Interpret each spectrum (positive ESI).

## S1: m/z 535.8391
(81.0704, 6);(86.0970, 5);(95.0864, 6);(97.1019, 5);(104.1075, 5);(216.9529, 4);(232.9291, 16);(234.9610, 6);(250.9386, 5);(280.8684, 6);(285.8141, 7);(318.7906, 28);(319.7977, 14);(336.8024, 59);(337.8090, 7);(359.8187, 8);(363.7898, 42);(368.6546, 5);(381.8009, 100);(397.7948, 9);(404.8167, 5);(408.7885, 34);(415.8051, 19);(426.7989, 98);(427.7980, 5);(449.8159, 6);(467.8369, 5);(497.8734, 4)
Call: Likely inorganic or metal-containing ion. Confidence 0.80. Retention 12.6 min.

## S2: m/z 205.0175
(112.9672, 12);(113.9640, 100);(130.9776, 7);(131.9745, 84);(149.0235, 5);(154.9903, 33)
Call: Reads as iron adduct ion (FeC7H9N4+). Confidence 0.87. Retention 12.6 min.

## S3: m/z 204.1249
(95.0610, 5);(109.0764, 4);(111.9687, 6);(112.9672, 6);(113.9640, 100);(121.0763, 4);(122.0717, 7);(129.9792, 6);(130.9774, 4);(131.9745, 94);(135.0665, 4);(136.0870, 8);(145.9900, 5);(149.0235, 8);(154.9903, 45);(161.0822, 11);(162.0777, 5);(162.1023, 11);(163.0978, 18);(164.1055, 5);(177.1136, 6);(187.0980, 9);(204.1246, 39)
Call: Tentative composition C10H14N5+. This spectrum alone may not be enough to confirm it. Some main peaks are unassigned, so the spectrum may be mixed. Retention 12.6 min.

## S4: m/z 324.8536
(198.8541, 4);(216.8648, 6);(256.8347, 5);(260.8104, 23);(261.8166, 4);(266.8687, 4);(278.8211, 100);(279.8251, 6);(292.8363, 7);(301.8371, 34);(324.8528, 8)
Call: Likely inorganic or metal-containing ion. Confidence 0.80. Retention 12.8 min.

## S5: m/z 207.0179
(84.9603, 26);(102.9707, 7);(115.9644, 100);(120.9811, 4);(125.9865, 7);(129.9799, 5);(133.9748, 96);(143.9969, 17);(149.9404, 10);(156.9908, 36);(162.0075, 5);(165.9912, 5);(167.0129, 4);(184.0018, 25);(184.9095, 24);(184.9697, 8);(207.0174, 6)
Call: Likely inorganic or metal-containing ion. Confidence 0.80. Retention 12.7 min.

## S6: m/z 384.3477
(57.0708, 61) = C4H9+;(67.0551, 28) = C5H7+;(69.0707, 33) = C5H9+;(71.0864, 55) = C5H11+;(81.0706, 52) = C6H9+;(83.0863, 48) = C6H11+;(85.1019, 35) = C6H13+;(86.0971, 94);(93.0707, 35) = C7H9+;(95.0861, 69) = C7H11+;(97.1018, 53) = C7H13+;(104.1075, 79);(109.1016, 45) = C8H13+;(111.1173, 28) = C8H15+;(121.1016, 37) = C9H13+;(123.1173, 36) = C9H15+;(135.1171, 40) = C10H15+;(184.0736, 27);(234.9615, 28);(242.0645, 39);(250.9385, 30);(276.8741, 33);(308.9003, 100);(309.9008, 44);(311.1901, 59);(336.8952, 83);(337.8956, 49);(338.3423, 27) = C22H44NO+ loss of CH2O2
Call: Ion formula C23H46NO3+; adduct and structure open. Confidence 0.90. Retention 12.6 min.

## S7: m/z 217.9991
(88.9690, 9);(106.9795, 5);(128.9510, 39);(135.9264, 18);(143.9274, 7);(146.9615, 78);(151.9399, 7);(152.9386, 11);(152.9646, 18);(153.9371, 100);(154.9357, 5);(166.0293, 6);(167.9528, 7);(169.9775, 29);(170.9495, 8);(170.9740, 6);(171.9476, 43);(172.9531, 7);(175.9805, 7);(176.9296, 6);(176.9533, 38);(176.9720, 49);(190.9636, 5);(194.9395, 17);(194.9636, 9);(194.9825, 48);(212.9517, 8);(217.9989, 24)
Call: Likely inorganic or metal-containing ion. Confidence 0.80. Retention 12.8 min.

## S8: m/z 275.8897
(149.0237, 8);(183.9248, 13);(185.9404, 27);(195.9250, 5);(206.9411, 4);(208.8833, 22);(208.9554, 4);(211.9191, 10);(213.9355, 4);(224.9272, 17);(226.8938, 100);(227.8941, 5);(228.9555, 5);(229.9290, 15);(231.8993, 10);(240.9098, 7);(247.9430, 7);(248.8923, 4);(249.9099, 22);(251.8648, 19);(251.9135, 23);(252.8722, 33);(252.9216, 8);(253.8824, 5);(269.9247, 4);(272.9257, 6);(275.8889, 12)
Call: Likely inorganic or metal-containing ion. Confidence 0.80. Retention 12.8 min.

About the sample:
Species: Mus musculus
Instrument: Q Exactive Plus
Study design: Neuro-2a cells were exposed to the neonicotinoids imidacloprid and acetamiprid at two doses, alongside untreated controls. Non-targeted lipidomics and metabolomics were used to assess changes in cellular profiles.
Run details: material: cells; strain: Neuro-2a; treatment: acetamiprid
Title: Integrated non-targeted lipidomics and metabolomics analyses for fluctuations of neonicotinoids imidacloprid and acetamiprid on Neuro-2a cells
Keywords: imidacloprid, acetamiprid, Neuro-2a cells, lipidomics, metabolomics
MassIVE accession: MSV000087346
